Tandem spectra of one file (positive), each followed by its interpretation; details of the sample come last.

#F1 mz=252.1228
57.034 3 C3H5O+
57.070 3 C4H9+
58.961 3
59.050 33 C3H7O+
67.055 2 C5H7+
74.097 3 C4H12N+
87.044 2 C4H7O2+
95.086 3 C7H11+
99.987 12
101.060 6 C5H9O2+
105.033 3 C7H5O+
109.101 2 C8H13+
111.968 3
117.997 7
131.070 2 C6H11O3+
136.062 13
164.107 7 C10H14NO+ (loss of C3H4O3)
188.968 3
192.102 12 C11H14NO2+ (loss of C2H4O2)
200.919 2
208.984 7
210.951 6
211.983 3
220.097 9 C12H14NO3+ (loss of CH4O)
229.928 9
229.993 3
234.113 22 C13H16NO3+ (loss of H2O)
252.123 100 C13H18NO4+ (precursor)
Assignment: Ion C13H18NO4+, likely [M+H]+ of C13H17NO4; structure open. (p = 0.80). tR 23 s.

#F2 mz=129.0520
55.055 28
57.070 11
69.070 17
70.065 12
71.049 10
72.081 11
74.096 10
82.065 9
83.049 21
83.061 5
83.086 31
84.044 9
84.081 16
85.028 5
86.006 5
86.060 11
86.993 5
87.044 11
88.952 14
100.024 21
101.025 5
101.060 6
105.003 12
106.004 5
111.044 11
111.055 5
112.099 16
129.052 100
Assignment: Low-mass fragments fit 87.044 C4H7O2+, 85.028 C4H5O2+, 84.044 C4H6NO+, 83.061 C4H7N2+, 57.070 C4H9+. tR 15 s.

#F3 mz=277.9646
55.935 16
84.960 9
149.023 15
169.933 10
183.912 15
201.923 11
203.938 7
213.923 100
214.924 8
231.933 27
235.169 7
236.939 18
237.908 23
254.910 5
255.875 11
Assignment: Reads as inorganic or metal-containing ion. (p = 0.80). tR 12 s.

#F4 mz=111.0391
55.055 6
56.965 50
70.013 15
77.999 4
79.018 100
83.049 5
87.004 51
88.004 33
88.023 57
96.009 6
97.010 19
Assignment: Unknown. tR 21 s.

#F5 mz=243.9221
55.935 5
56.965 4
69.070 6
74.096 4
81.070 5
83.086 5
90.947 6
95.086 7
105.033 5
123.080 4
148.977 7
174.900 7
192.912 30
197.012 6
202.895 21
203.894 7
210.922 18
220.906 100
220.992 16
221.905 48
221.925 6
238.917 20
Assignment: Reads as inorganic or metal-containing ion. (p = 0.80). tR 11 s.

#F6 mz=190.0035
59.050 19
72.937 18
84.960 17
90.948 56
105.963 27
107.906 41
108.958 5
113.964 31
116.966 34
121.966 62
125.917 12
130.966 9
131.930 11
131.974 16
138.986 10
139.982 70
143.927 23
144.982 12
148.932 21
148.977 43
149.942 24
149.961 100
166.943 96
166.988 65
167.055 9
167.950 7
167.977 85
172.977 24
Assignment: Reads as inorganic or metal-containing ion. (p = 0.80). tR 11 s.

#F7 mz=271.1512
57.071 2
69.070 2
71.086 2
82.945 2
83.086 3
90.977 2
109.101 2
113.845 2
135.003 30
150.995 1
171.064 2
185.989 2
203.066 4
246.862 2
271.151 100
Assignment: Tentative composition C10H19N6O3+. The call may need more than this one scan. tR 14 s.

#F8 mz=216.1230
56.965 4
59.050 4 C3H7O+
70.065 19 C4H8N+
71.049 2 C4H7O+
87.044 24 C4H7O2+
101.060 29 C5H9O2+
111.044 4 C6H7O2+
113.964 3
128.071 4 C6H10NO2+ (loss of C4H8O2)
128.951 8
130.086 15 C6H12NO2+ (loss of C4H6O2)
138.091 3 C8H12NO+ (loss of C2H6O3)
146.961 5
146.996 2
155.071 7 C8H11O3+ (loss of C2H7NO)
156.102 42 C8H14NO2+ (loss of C2H4O2)
156.981 4
157.105 3
170.118 12 C9H16NO2+ (loss of CH2O2)
173.081 6 C8H13O4+ (loss of C2H5N)
174.991 51
184.097 5 C9H14NO3+ (loss of CH4O)
193.002 40
194.006 2
198.112 45 C10H16NO3+ (loss of H2O)
199.116 4
216.123 100 C10H18NO4+ (precursor)
Assignment: Ion C10H18NO4+, likely [M+H]+ of C10H17NO4; structure open. (p = 0.96). tR 21 s.

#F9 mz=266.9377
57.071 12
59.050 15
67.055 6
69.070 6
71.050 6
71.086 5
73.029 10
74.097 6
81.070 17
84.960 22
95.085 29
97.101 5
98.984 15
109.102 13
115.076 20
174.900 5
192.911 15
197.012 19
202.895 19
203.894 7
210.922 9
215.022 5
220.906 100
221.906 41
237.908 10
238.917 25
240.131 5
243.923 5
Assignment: Low-mass fragments fit 59.050 C3H7O+, 57.071 C4H9+. tR 12 s.

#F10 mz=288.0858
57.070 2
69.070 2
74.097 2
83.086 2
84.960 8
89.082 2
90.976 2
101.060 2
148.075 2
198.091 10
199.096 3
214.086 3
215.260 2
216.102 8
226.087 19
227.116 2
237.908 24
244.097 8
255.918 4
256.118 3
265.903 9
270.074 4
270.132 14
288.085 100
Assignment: Tentative composition C15H14NO5+. tR 23 s.

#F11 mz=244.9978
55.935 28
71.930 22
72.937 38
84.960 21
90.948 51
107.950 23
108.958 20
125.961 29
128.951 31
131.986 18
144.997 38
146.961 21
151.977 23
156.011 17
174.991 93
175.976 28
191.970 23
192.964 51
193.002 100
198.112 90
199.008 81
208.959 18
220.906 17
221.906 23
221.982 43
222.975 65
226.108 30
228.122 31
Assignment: Reads as inorganic or metal-containing ion. (p = 0.65). tR 23 s.

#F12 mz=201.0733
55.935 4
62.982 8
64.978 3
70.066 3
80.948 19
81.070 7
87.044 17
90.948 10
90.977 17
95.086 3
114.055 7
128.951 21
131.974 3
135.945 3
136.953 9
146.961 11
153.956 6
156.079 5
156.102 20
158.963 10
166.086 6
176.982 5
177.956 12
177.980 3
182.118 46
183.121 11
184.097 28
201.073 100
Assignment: Low-mass fragments fit 87.044 C4H7O2+, 70.066 C4H8N+. tR 15 s.

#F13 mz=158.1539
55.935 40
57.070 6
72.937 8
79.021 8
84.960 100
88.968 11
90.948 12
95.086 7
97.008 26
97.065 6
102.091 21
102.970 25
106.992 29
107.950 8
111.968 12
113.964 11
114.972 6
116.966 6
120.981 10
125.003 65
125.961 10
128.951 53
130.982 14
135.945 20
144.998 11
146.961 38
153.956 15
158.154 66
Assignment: Tentative composition C9H20NO+. The call may need more than this one scan. Much of the strong signal is not assigned to this ion. tR 20 s.

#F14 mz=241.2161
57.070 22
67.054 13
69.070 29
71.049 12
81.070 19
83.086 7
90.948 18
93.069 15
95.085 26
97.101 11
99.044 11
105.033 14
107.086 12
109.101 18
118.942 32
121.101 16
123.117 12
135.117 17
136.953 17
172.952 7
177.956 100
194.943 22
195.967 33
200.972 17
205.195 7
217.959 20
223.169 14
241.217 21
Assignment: Ion C15H29O2+, likely [M+H]+ of C15H28O2; structure open. Much of the strong signal is not assigned to this ion. tR 8 s.

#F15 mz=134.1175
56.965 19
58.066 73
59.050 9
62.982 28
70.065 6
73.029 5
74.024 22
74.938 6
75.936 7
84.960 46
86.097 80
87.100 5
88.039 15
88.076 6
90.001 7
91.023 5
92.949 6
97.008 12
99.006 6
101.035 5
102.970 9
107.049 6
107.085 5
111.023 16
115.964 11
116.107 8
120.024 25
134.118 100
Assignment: Ion C6H16NO2+, likely [M+H]+ of C6H15NO2; structure open. tR 17 s.

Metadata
Sample origin: Leptospira
MS platform: Q Exactive
Study design: Leptospira was grown in two media (EMJH and a second medium, MM) and sampled after different cultivation times to determine how long cultivation is needed to detect enough molecules by mass spectrometry. Runs include a solvent blank, a standard mix and resuspension samples.
Preparation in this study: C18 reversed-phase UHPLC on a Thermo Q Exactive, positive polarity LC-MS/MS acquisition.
Material: standard mix
Method: C18 RP-UHPLC Q Exactive positive mode
Run type: standard
